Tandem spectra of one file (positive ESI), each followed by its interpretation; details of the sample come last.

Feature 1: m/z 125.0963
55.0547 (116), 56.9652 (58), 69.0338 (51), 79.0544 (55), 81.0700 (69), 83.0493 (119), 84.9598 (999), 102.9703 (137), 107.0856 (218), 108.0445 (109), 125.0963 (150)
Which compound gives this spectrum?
Ion C8H13O+, likely [M+H]+ of C8H12O; structure open. Much of the strong signal is not assigned to this ion. Retention time: 0.9 min.

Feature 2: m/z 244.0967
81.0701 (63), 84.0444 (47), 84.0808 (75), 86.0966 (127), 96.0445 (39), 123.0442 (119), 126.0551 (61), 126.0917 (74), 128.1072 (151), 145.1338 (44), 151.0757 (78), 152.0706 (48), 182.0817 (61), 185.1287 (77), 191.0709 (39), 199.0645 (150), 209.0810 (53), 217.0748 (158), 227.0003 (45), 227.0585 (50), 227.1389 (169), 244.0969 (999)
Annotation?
Best ion formula, uncertain: C14H14NO3+. This scan alone may not settle the call. Retention time: 0.9 min.

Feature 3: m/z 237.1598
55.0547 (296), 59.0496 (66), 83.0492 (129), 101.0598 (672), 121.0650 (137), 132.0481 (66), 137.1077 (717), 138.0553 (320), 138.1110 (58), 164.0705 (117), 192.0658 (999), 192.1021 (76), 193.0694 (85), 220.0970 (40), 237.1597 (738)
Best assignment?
Best ion formula, uncertain: C13H21N2O2+. Retention time: 0.8 min.
Annotated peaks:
55.0547 C4H7+
59.0496 C3H7O+
83.0492 C5H7O+
101.0598 C5H9O2+
121.0650 C8H9O+
137.1077 C8H13N2+
138.0553 C7H8NO2+ (loss of C6H13N)
164.0705 C9H10NO2+ (loss of C4H11N)
192.1021 C11H14NO2+ (loss of C2H7N)
237.1597 C13H21N2O2+ (precursor)

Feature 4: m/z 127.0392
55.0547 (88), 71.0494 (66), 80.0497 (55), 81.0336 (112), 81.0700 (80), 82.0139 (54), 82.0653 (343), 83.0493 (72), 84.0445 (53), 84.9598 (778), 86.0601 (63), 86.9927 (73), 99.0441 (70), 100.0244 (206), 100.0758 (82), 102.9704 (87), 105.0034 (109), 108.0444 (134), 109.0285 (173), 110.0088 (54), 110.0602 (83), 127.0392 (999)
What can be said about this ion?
Best ion formula, uncertain: C6H7O3+. This scan alone may not settle the call. Much of the strong signal is not assigned to this ion. Retention time: 0.9 min.

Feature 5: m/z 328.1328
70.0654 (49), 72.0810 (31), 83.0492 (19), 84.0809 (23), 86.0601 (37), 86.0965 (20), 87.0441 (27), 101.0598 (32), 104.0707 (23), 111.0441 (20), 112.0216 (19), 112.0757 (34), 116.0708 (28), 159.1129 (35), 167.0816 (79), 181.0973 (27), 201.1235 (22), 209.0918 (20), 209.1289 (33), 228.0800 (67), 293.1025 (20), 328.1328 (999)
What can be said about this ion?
Tentative formulas, best first: C14H22N3O4S+ (score 0.70, explains 96%). The first would be C14H21N3O4S as [M+H]+. Under C14H22N3O4S+: fragments: 228.0800 C9H14N3O2S+, 209.1289 C11H17N2O2+, 209.0918 C10H13N2O3+, 201.1235 C9H17N2O3+, 181.0973 C9H13N2O2+, 167.0816 C8H11N2O2+, 159.1129 C7H15N2O2+, 116.0708 C5H10NO2+, 112.0757 C6H10NO+, 112.0216 C5H6NS+, 111.0441 C6H7O2+, 104.0707 C4H10NO2+, 101.0598 C5H9O2+, 87.0441 C4H7O2+, 86.0965 C5H12N+, 86.0601 C4H8NO+, 84.0809 C5H10N+, 83.0492 C5H7O+, 72.0810 C4H10N+, 70.0654 C4H8N+. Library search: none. Retention time: 0.9 min.

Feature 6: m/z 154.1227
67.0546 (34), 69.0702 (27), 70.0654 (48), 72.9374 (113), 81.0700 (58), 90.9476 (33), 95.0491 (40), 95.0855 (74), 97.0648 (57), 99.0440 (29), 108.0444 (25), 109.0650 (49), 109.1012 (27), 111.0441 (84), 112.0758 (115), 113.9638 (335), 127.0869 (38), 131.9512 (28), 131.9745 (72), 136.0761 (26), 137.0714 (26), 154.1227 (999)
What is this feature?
Composition C9H16NO+; not identified further. Retention time: 0.8 min.

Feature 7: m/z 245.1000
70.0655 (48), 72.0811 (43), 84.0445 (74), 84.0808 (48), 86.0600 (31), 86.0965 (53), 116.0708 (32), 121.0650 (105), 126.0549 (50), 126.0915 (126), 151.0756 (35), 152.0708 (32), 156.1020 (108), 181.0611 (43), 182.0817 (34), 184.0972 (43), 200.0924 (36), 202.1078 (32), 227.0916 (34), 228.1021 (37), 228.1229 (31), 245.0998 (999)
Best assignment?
Low-mass fragments fit 152.0708 C8H10NO2+, 126.0915 C7H12NO+, 126.0549 C6H8NO2+, 121.0650 C8H9O+, 116.0708 C5H10NO2+, 86.0965 C5H12N+, 86.0600 C4H8NO+, 84.0808 C5H10N+, 84.0445 C4H6NO+, 72.0811 C4H10N+, 70.0655 C4H8N+. No formula scored well. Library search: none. Retention time: 0.9 min.

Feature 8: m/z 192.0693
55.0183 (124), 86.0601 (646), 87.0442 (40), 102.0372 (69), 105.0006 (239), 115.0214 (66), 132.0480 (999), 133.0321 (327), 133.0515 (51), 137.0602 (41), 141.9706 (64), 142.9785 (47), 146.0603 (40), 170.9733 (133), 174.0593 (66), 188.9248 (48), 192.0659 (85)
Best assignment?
Likely 3-(2-acetamidoethylsulfanyl)propanoic acid, CC(=O)NCCSCCC(=O)O (C7H13NO3S, [M+H]+). Retention time: 0.8 min.
Possible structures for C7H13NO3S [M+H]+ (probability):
3-(2-acetamidoethylsulfanyl)propanoic acid, CC(=O)NCCSCCC(=O)O, p=71%
none of these, p=29%
Annotated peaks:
55.0183 C3H3O+
86.0601 C4H8NO+ from *CCNC(C)=O
87.0442 C4H7O2+
102.0372 C4H8NS+ (loss of C3H6O3)
105.0006 C3H5O2S+ (loss of C4H9NO)
115.0214 C5H7OS+ (loss of C2H7NO2)
132.0480 C5H10NOS+ from *CSCCNC(C)=O
133.0321 C5H9O2S+ from *CCSCCC(=O)O
174.0593 C7H12NO2S+ (loss of H2O)

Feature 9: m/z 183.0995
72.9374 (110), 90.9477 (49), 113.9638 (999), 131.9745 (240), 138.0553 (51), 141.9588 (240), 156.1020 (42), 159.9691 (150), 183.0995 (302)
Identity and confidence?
Likely inorganic or metal-containing ion. Retention time: 0.9 min.

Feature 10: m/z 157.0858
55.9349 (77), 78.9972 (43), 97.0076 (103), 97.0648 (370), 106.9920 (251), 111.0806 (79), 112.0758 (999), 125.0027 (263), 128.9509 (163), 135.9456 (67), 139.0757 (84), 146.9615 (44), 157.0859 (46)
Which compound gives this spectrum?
Ion C8H13O3+, likely [M+H]+ of C8H12O3; structure open. Much of the strong signal is not assigned to this ion. Retention time: 0.8 min.

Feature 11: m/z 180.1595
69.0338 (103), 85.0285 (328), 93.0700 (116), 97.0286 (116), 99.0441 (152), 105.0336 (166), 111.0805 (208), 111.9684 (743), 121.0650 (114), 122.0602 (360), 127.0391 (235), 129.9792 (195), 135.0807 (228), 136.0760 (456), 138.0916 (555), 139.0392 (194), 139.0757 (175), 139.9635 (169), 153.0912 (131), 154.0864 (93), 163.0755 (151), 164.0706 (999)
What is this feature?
Likely inorganic or metal-containing ion. This scan alone may not settle the call. Retention time: 0.8 min.

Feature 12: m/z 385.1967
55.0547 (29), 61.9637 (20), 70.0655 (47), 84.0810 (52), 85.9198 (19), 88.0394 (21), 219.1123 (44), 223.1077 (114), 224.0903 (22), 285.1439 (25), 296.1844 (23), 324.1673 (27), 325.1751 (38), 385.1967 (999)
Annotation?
Losses from the precursor: C2H4O2 to 325.1751. Tentative formulas, best first: C18H29N2O7+ (score 0.60, explains 76%). The first would be C18H28N2O7 as [M+H]+. Under C18H29N2O7+: peaks explained: 325.1751 C16H25N2O5+, 285.1439 C13H21N2O5+, 223.1077 C11H15N2O3+, 219.1123 C12H15N2O2+, 88.0394 C3H6NO2+, 84.0810 C5H10N+, 70.0655 C4H8N+, 55.0547 C4H7+. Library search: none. Retention time: 0.9 min.

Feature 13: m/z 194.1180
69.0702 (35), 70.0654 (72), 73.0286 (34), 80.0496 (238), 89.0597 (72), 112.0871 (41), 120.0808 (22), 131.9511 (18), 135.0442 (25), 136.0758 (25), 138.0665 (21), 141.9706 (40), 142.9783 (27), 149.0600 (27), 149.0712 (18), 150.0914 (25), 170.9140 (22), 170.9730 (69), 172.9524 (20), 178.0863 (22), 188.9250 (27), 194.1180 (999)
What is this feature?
Composition C11H16NO2+; not identified further. This scan alone may not settle the call. Retention time: 0.9 min.
Annotated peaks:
69.0702 C5H9+
70.0654 C4H8N+
73.0286 C3H5O2+
80.0496 C5H6N+
120.0808 C8H10N+ (loss of C3H6O2)
135.0442 C8H7O2+ (loss of C3H9N)
136.0758 C8H10NO+ (loss of C3H6O)
149.0600 C9H9O2+ (loss of C2H7N)
150.0914 C9H12NO+ (loss of C2H4O)
178.0863 C10H12NO2+ (loss of CH4)
194.1180 C11H16NO2+ (precursor)

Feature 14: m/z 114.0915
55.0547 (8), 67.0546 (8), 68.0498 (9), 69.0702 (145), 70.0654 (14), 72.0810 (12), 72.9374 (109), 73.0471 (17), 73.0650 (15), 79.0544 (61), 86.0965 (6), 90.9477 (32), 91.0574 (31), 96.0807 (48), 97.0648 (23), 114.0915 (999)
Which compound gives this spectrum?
[M+H]+ of C6H11NO; best candidate, uncertain: Caprolactam, OC1=NCCCCC1. Retention time: 0.9 min.
Possible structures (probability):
Caprolactam, OC1=NCCCCC1 as [M+H]+, p=65%
Aminocaproic acid, NCCCCCC(=O)O as [M+H-H2O]+, p=4%
none of these, p=31%
Annotated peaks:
55.0547 C4H7+ (loss of C2H5NO)
67.0546 C5H7+ (loss of CH5NO)
68.0498 C4H6N+ (loss of C2H6O)
69.0702 C5H9+ (loss of CH3NO)
70.0654 C4H8N+ (loss of C2H4O)
72.0810 C4H10N+ (loss of C2H2O)
73.0650 C4H9O+ (loss of C2H3N)
79.0544 C6H7+ (loss of H2O + NH3)
86.0965 C5H12N+ (loss of CO)
96.0807 C6H10N+ (loss of H2O)
97.0648 C6H9O+ (loss of NH3)
114.0915 C6H12NO+ (precursor)

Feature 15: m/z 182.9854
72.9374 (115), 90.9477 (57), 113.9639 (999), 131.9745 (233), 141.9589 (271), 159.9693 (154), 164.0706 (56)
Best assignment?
Likely inorganic or metal-containing ion. Retention time: 0.8 min.

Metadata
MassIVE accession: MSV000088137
